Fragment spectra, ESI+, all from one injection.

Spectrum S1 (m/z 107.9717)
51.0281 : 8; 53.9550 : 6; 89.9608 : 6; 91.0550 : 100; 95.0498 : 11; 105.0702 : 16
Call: Unknown. Retention time: 9.2 min.

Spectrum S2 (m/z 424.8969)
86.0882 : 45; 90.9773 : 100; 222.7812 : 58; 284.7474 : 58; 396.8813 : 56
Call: Reads as inorganic or metal-containing ion. Retention time: 8.2 min.

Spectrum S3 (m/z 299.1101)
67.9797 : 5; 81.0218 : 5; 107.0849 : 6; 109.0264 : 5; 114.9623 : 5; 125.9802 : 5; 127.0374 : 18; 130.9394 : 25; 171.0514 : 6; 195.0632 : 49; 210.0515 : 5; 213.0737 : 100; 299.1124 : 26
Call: Tentative composition C12H20NaO7+. This spectrum alone may not be enough to confirm it. Retention time: 7.9 min.

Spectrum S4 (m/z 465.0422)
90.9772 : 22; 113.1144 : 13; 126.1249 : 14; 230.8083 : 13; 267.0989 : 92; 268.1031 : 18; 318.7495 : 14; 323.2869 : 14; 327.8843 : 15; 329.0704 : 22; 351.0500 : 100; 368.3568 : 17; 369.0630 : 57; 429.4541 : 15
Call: Formula candidates: C19H17N2O8S2+ 0.18. Retention time: 9.2 min.

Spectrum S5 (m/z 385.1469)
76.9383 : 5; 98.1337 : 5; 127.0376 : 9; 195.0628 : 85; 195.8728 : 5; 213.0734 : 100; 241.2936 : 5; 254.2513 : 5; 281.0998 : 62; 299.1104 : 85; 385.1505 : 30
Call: Tentative composition C16H26NaO9+. This ion alone may not settle the call. Retention time: 8.5 min.

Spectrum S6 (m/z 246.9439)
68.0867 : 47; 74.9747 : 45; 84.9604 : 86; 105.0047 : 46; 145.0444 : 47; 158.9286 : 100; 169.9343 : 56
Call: Reads as inorganic or metal-containing ion. Retention time: 12.2 min.

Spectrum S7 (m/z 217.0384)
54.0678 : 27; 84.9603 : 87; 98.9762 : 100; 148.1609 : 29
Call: Reads as inorganic or metal-containing ion. Retention time: 8.8 min.

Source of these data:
Mass spectrometer: Thermo Fusion
Sample: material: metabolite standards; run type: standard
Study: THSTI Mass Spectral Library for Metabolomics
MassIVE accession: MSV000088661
